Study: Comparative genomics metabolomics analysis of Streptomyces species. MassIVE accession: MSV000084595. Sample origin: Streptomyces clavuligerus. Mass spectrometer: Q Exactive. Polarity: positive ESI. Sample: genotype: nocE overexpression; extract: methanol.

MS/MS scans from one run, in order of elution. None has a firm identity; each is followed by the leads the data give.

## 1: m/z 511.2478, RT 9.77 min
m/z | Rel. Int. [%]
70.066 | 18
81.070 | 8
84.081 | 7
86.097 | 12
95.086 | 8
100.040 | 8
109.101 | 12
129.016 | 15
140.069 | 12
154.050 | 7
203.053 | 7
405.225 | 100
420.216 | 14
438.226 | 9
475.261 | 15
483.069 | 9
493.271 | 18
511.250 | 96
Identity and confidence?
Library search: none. Formula: undetermined. Fragments with one fitting formula: 154.050 C7H8NO3+, 109.101 C8H13+, 100.040 C4H6NO2+, 95.086 C7H11+, 86.097 C5H12N+, 84.081 C5H10N+, 81.070 C6H9+.

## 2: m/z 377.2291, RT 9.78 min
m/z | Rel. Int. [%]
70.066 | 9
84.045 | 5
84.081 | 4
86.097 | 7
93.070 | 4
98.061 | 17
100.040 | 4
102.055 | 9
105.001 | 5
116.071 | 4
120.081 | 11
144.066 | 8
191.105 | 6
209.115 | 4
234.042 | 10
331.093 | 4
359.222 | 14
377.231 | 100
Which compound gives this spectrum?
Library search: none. Formula: undetermined. Fragments with one fitting formula: 144.066 C6H10NO3+, 120.081 C8H10N+, 116.071 C5H10NO2+, 102.055 C4H8NO2+, 100.040 C4H6NO2+, 98.061 C5H8NO+, 93.070 C7H9+, 86.097 C5H12N+, 84.081 C5H10N+, 84.045 C4H6NO+, 70.066 C4H8N+.

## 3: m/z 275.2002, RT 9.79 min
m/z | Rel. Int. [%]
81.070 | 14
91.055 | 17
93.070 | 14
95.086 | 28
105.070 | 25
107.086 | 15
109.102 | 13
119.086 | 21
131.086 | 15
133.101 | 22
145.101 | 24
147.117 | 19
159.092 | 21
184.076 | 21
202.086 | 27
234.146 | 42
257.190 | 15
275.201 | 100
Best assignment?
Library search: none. Formula: undetermined. Losses from the precursor: H2O to 257.190. Fragments with one fitting formula: 147.117 C11H15+, 145.101 C11H13+, 133.101 C10H13+, 131.086 C10H11+, 119.086 C9H11+, 109.102 C8H13+, 107.086 C8H11+, 105.070 C8H9+, 95.086 C7H11+, 93.070 C7H9+, 91.055 C7H7+, 81.070 C6H9+.

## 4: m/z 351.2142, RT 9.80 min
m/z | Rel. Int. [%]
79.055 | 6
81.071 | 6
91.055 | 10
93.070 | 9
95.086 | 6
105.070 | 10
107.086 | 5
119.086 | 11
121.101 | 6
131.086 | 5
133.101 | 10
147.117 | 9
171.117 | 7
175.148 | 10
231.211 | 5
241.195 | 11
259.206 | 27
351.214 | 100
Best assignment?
Likely formula C18H32O5 ([M+Na]+, ion C18H32NaO5+). Estimated probability 0.85.
Peak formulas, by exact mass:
79.055 C6H7+
81.071 C6H9+
91.055 C7H7+
93.070 C7H9+
95.086 C7H11+
105.070 C8H9+
107.086 C8H11+
119.086 C9H11+
121.101 C9H13+
131.086 C10H11+
133.101 C10H13+
147.117 C11H15+
171.117 C13H15+
175.148 C13H19+
231.211 C17H27+
259.206 C18H27O+
351.214 C18H32NaO5+ precursor

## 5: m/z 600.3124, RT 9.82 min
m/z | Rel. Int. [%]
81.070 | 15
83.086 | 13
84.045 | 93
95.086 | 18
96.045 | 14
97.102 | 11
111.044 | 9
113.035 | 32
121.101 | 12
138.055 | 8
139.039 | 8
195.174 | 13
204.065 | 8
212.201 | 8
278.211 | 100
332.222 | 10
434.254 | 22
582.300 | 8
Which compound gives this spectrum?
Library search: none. Formula candidates: C28H46N3O11+ 0.70. The first would be C28H45N3O11 as [M+H]+. If C28H46N3O11+: fragment formulas: 434.254 C24H36NO6+, 332.222 C20H30NO3+, 278.211 C17H28NO2+, 212.201 C13H26NO+, 204.065 C11H10NO3+, 195.174 C13H23O+, 139.039 C7H7O3+, 138.055 C7H8NO2+, 121.101 C9H13+, 113.035 C4H5N2O2+, 111.044 C6H7O2+, 97.102 C7H13+, 96.045 C5H6NO+, 95.086 C7H11+, 84.045 C4H6NO+, 83.086 C6H11+, 81.070 C6H9+.

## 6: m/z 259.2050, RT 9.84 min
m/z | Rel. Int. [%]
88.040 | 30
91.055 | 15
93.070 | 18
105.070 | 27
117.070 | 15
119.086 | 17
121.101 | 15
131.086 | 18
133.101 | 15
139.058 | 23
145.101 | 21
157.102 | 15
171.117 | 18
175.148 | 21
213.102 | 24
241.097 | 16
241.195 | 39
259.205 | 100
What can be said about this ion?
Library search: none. Formula: undetermined. Losses from the precursor: H2O to 241.195. Fragments with one fitting formula: 171.117 C13H15+, 157.102 C12H13+, 145.101 C11H13+, 133.101 C10H13+, 131.086 C10H11+, 121.101 C9H13+, 119.086 C9H11+, 117.070 C9H9+, 105.070 C8H9+, 93.070 C7H9+, 91.055 C7H7+.

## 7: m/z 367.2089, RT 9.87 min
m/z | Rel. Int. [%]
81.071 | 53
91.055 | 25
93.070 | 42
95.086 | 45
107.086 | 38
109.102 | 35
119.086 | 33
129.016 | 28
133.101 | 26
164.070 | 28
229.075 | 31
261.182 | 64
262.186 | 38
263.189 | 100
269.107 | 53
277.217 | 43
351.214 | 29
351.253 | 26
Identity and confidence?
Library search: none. Formula: undetermined. Fragments with one fitting formula: 133.101 C10H13+, 119.086 C9H11+, 109.102 C8H13+, 107.086 C8H11+, 95.086 C7H11+, 93.070 C7H9+, 91.055 C7H7+, 81.071 C6H9+.

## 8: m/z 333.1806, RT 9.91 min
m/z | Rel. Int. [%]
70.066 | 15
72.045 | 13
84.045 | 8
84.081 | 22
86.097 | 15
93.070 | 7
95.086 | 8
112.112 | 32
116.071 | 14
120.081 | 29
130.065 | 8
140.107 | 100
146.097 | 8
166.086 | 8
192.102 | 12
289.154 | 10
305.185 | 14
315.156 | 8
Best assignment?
Likely formula C18H24N2O4 ([M+H]+, ion C18H25N2O4+). Estimated probability 0.76.
Peak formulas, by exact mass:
70.066 C4H8N+
72.045 C3H6NO+
84.045 C4H6NO+
84.081 C5H10N+
86.097 C5H12N+
93.070 C7H9+
95.086 C7H11+
112.112 C7H14N+
116.071 C5H10NO2+
120.081 C8H10N+
130.065 C9H8N+
140.107 C8H14NO+
146.097 C10H12N+
166.086 C9H12NO2+
192.102 C11H14NO2+

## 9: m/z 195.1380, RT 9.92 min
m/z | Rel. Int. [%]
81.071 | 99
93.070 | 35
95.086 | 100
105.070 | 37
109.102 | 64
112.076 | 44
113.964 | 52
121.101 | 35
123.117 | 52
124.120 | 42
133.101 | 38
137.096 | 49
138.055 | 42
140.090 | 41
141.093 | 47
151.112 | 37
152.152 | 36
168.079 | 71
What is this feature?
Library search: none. Formula: undetermined. Fragments with one fitting formula: 151.112 C10H15O+, 137.096 C9H13O+, 133.101 C10H13+, 123.117 C9H15+, 121.101 C9H13+, 109.102 C8H13+, 105.070 C8H9+, 95.086 C7H11+, 93.070 C7H9+, 81.071 C6H9+.

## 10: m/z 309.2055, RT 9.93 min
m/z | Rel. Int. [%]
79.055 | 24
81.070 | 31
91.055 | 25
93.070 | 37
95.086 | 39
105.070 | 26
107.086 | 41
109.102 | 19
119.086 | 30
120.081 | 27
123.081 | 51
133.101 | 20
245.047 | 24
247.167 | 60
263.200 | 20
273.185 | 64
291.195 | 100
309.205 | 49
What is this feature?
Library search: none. Formula: undetermined. Losses from the precursor: H2O to 291.195, 2 H2O to 273.185, CH2O2 to 263.200. Fragments with one fitting formula: 133.101 C10H13+, 123.081 C8H11O+, 120.081 C8H10N+, 119.086 C9H11+, 109.102 C8H13+, 107.086 C8H11+, 105.070 C8H9+, 95.086 C7H11+, 93.070 C7H9+, 91.055 C7H7+, 81.070 C6H9+, 79.055 C6H7+.

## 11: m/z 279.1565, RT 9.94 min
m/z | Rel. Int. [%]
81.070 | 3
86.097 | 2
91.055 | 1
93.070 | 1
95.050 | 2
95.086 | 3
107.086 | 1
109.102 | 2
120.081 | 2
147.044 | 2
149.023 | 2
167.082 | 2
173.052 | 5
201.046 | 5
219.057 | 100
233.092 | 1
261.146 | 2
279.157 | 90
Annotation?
Ion formula probably C14H24NaO4+. A better scan would help confirm this.

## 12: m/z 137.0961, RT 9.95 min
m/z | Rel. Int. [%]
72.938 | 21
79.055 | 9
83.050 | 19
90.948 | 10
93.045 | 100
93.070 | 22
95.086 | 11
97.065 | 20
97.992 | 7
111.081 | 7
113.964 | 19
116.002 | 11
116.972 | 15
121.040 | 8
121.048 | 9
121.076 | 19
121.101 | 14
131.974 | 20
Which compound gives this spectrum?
Ion formula probably C9H13O+. Much of the strong signal is not assigned to this ion.

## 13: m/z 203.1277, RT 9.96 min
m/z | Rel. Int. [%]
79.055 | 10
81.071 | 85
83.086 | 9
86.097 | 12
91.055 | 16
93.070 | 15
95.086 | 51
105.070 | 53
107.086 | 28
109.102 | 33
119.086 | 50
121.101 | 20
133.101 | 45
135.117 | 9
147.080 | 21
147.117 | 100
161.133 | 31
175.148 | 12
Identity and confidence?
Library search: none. Formula: undetermined. Fragments with one fitting formula: 135.117 C10H15+, 109.102 C8H13+, 95.086 C7H11+, 86.097 C5H12N+, 83.086 C6H11+, 81.071 C6H9+.

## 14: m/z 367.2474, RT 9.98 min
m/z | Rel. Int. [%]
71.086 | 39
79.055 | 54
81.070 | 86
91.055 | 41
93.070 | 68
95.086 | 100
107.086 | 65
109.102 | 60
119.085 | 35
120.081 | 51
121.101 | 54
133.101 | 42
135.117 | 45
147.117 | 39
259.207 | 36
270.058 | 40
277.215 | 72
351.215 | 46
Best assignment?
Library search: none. Formula: undetermined. Fragments with one fitting formula: 147.117 C11H15+, 135.117 C10H15+, 133.101 C10H13+, 121.101 C9H13+, 120.081 C8H10N+, 119.085 C9H11+, 109.102 C8H13+, 107.086 C8H11+, 95.086 C7H11+, 93.070 C7H9+, 91.055 C7H7+, 81.070 C6H9+, 79.055 C6H7+, 71.086 C5H11+.

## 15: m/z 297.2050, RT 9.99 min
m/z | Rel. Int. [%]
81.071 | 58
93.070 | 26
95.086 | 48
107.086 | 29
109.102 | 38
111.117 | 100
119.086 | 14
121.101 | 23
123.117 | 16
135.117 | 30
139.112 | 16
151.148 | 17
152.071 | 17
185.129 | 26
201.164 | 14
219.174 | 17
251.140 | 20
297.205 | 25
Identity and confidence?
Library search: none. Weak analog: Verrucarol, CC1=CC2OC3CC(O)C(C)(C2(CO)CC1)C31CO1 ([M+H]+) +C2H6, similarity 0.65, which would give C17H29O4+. Formula candidates: C17H29O4+ 0.76. The first would be C17H28O4 as [M+H]+. If C17H29O4+: peaks explained: 219.174 C15H23O+, 201.164 C15H21+, 151.148 C11H19+, 139.112 C9H15O+, 135.117 C10H15+, 123.117 C9H15+, 121.101 C9H13+, 119.086 C9H11+, 111.117 C8H15+, 109.102 C8H13+, 107.086 C8H11+, 95.086 C7H11+, 93.070 C7H9+, 81.071 C6H9+. Losses from the precursor: C6H10O4 to 151.148.

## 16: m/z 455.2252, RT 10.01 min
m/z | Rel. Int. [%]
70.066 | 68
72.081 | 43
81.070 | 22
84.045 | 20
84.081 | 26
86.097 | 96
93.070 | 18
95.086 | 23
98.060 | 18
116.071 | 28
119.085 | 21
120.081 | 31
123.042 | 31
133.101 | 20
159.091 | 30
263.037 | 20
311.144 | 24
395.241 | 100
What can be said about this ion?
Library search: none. Formula: undetermined. Fragments with one fitting formula: 133.101 C10H13+, 120.081 C8H10N+, 116.071 C5H10NO2+, 98.060 C5H8NO+, 95.086 C7H11+, 93.070 C7H9+, 86.097 C5H12N+, 84.081 C5H10N+, 84.045 C4H6NO+, 81.070 C6H9+, 72.081 C4H10N+.

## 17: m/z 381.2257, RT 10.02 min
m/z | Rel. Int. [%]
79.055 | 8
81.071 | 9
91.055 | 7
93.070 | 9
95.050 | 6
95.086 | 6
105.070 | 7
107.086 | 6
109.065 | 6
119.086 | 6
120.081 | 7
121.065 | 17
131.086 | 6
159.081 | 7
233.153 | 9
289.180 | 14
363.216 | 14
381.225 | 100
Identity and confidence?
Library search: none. Formula: undetermined. Losses from the precursor: H2O to 363.216. Fragments with one fitting formula: 131.086 C10H11+, 121.065 C8H9O+, 120.081 C8H10N+, 119.086 C9H11+, 109.065 C7H9O+, 107.086 C8H11+, 105.070 C8H9+, 95.086 C7H11+, 95.050 C6H7O+, 93.070 C7H9+, 91.055 C7H7+, 81.071 C6H9+, 79.055 C6H7+.

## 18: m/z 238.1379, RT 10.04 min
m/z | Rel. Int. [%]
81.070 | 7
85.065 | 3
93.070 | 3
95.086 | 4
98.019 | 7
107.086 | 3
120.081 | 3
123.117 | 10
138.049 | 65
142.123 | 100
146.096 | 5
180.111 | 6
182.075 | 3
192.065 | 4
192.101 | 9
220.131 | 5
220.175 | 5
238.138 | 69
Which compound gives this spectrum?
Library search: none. Formula: undetermined. Fragments with one fitting formula: 123.117 C9H15+, 81.070 C6H9+.

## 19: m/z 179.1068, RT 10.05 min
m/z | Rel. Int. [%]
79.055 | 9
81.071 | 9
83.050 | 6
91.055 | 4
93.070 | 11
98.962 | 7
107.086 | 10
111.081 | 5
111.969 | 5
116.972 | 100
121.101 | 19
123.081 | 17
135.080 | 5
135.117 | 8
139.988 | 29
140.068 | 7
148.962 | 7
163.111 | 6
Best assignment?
Ion formula C11H15O2+; adduct and structure open. Much of the strong signal is not assigned to this ion.

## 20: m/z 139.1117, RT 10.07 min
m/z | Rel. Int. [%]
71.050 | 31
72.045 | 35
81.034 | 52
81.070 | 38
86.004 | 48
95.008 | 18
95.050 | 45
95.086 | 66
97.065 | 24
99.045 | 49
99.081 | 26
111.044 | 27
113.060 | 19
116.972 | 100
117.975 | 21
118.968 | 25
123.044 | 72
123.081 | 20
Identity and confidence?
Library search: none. Formula: undetermined. Losses from the precursor: C3H6 to 97.065, C5H8 to 71.050. Fragments with one fitting formula: 123.081 C8H11O+, 99.081 C6H11O+, 97.065 C6H9O+, 95.086 C7H11+, 95.050 C6H7O+, 81.070 C6H9+, 81.034 C5H5O+.

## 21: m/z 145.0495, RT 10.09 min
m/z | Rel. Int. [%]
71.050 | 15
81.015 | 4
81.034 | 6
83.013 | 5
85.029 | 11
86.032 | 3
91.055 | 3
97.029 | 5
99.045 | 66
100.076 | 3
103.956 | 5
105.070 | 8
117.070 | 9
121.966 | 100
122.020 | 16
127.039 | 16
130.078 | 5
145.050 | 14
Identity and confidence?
Ion formula C6H9O4+; adduct and structure open.

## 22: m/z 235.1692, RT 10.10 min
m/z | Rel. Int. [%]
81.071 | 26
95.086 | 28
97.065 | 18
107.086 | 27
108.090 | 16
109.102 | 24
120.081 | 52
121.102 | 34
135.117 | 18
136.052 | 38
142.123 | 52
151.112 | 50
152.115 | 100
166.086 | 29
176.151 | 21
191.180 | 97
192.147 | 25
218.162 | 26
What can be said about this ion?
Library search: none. Formula: undetermined. Losses from the precursor: CO2 to 191.180. Fragments with one fitting formula: 151.112 C10H15O+, 135.117 C10H15+, 121.102 C9H13+, 109.102 C8H13+, 107.086 C8H11+, 97.065 C6H9O+, 95.086 C7H11+.

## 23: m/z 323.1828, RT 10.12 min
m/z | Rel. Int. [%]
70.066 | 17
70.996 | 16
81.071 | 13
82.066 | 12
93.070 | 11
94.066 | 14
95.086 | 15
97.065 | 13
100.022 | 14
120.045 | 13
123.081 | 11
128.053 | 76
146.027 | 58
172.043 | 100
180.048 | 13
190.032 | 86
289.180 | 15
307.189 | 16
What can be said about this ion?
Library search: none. Formula: undetermined. Fragments with one fitting formula: 123.081 C8H11O+, 97.065 C6H9O+, 95.086 C7H11+, 94.066 C6H8N+, 93.070 C7H9+, 82.066 C5H8N+, 81.071 C6H9+, 70.066 C4H8N+.

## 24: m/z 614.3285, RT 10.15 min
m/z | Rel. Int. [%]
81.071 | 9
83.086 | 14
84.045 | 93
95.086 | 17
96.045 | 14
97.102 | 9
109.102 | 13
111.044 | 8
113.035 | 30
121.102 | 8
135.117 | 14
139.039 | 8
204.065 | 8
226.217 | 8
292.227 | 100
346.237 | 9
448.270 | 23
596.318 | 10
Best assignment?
Ion formula probably C29H48N3O11+. Estimated probability 0.56.
Peak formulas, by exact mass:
81.071 C6H9+
83.086 C6H11+
84.045 C4H6NO+
95.086 C7H11+
96.045 C5H6NO+
97.102 C7H13+
109.102 C8H13+
111.044 C6H7O2+
113.035 C4H5N2O2+
121.102 C9H13+
135.117 C10H15+
139.039 C7H7O3+
204.065 C11H10NO3+
226.217 C14H28NO+
292.227 C18H30NO2+
346.237 C21H32NO3+
448.270 C25H38NO6+
596.318 C29H46N3O10+

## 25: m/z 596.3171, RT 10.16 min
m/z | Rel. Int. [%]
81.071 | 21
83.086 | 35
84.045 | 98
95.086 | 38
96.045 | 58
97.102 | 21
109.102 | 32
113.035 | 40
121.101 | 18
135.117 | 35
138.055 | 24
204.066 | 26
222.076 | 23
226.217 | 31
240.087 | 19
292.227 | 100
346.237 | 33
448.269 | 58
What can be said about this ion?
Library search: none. Formula candidates: C29H46N3O10+ 0.43. Fragments with one fitting formula: 138.055 C7H8NO2+, 135.117 C10H15+, 121.101 C9H13+, 113.035 C4H5N2O2+, 109.102 C8H13+, 97.102 C7H13+, 96.045 C5H6NO+, 95.086 C7H11+, 84.045 C4H6NO+, 83.086 C6H11+, 81.071 C6H9+.
